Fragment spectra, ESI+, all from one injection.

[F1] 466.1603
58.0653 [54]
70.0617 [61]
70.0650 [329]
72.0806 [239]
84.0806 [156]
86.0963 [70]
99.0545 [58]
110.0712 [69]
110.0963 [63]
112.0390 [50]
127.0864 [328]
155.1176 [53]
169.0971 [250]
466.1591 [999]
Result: Ranked ion formulas (unconfirmed): C24H24N3O7+ (score 0.61, explains 82%); C25H28N3O2S2+ (score 0.20, explains 82%). The first would be C24H23N3O7 as [M+H]+. Under C24H24N3O7+: fragment formulas: 169.0971 C8H13N2O2+, 155.1176 C8H15N2O+, 127.0864 C6H11N2O+, 112.0390 C5H6NO2+, 110.0963 C7H12N+, 110.0712 C5H8N3+, 99.0545 C4H7N2O+, 86.0963 C5H12N+, 84.0806 C5H10N+, 72.0806 C4H10N+, 70.0650 C4H8N+, 58.0653 C3H8N+. It comes off at 195 s.

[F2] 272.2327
70.0652 [56] = C4H8N+
72.0443 [97] = C3H6NO+
72.0808 [169] = C4H10N+
85.0647 [39]
86.0157 [33]
100.0755 [999] = C5H10NO+
142.1222 [94] = C8H16NO+
272.2324 [807] = C14H30N3O2+ precursor
Result: C14H30N3O2+; most likely C14H29N3O2 as [M+H]+. No structure assigned. It comes off at 202 s.
Structure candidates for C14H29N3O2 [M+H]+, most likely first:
- 0.16 CCCCC(=O)NCCCCNCCCNC(C)=O (in silico)
- 0.05 CCCCC(=O)NCCCNCCCCNC(C)=O (in silico)
- 0.79 none of these

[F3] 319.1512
56.0496 [63] = C3H6N+
111.0552 [53] = C5H7N2O+
132.0444 [133] = C8H6NO+
150.0550 [76] = C8H8NO2+
151.0615 [56] = C6H7N4O+
187.0863 [56] = C11H11N2O+
211.0860 [63]
231.0758 [256] = C12H11N2O3+ loss of C2H8N4
233.1389 [71] = C12H17N4O+ loss of C2H2N2O2
259.1184 [256] = C13H15N4O2+ loss of CH4N2O
277.1289 [870] = C13H17N4O3+ loss of CH2N2
284.1131 [54] = C14H14N5O2+ loss of H2O + NH3
302.1241 [458] = C14H16N5O3+ loss of NH3
319.1510 [999] = C14H19N6O3+ precursor
Result: Best ion formula, uncertain: C14H19N6O3+. This scan alone may not settle the call. It comes off at 195 s.

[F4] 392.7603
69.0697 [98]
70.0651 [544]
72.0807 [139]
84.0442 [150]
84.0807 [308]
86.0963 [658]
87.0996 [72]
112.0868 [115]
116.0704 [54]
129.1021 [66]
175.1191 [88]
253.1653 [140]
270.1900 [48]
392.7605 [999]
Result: Small ions: 129.1021 C6H13N2O+, 116.0704 C5H10NO2+, 112.0868 C5H10N3+, 86.0963 C5H12N+, 84.0807 C5H10N+, 84.0442 C4H6NO+, 72.0807 C4H10N+, 70.0651 C4H8N+, 69.0697 C5H9+. It comes off at 199 s.

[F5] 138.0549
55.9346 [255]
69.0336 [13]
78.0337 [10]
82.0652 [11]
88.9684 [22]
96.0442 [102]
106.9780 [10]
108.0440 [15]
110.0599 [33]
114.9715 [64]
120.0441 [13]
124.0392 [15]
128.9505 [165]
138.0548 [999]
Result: Ion formula C7H8NO2+; adduct and structure open. It comes off at 197 s.

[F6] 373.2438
70.0650 [150] = C4H8N+
72.0806 [92] = C4H10N+
84.0441 [220] = C4H6NO+
84.0806 [261] = C5H10N+
86.0963 [999] = C5H12N+
101.0708 [70] = C4H9N2O+
129.1023 [160] = C6H13N2O+
130.0498 [453] = C5H8NO3+
147.0762 [725] = C5H11N2O3+
199.1806 [185] = C11H23N2O+
227.1752 [76] = C12H23N2O2+
245.0297 [29]
245.1828 [30]
260.1593 [71] = C11H22N3O4+
Result: [M+H]+ of C17H32N4O5; a weak lead is Ile-Ile-Gln, CCC(C)C(N)C(=O)NC(C(=O)NC(CCC(N)=O)C(=O)O)C(C)CC or something close to it. It comes off at 201 s.
Structure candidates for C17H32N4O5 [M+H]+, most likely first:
- 0.12 Ile-Ile-Gln, CCC(C)C(N)C(=O)NC(C(=O)NC(CCC(N)=O)C(=O)O)C(C)CC
- 0.04 Ile-Leu-Gln, CCC(C)C(N)C(=O)NC(CC(C)C)C(=O)NC(CCC(N)=O)C(=O)O
- 0.03 Leu-Leu-Gln, CC(C)CC(N)C(=O)NC(CC(C)C)C(=O)NC(CCC(N)=O)C(=O)O
- 0.81 none of these

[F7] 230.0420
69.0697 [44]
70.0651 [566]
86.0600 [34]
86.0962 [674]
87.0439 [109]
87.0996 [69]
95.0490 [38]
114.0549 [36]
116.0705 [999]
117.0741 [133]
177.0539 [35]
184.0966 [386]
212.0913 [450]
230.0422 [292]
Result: Ion formula C10H9NNaO4+; adduct and structure open. Another ion of the same compound would help confirm this. Much of the strong signal is not assigned to this ion. It comes off at 201 s.

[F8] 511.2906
58.0652 [88] = C3H8N+
70.0650 [121] = C4H8N+
72.0806 [106] = C4H10N+
84.0807 [386] = C5H10N+
110.0712 [51] = C5H8N3+
112.1120 [662] = C7H14N+
129.1385 [288] = C7H17N2+
155.1173 [41] = C8H15N2O+
225.0539 [60] = C14H9O3+
267.0641 [121] = C16H11O4+
366.1332 [54] = C21H20NO5+
437.2064 [75] = C25H29N2O5+ loss of C3H10N2
494.2651 [68] = C28H36N3O5+ loss of NH3
511.2903 [999] = C28H39N4O5+ precursor
Result: Best ion formula, uncertain: C28H39N4O5+. Another ion of the same compound would help confirm this. It comes off at 197 s.

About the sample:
Organism or sample type: Mus musculus
Mass spectrometer: Q Exactive
Material: feces
Extract: 70% methanol
Project: BAAT knockout mouse metabolome
MassIVE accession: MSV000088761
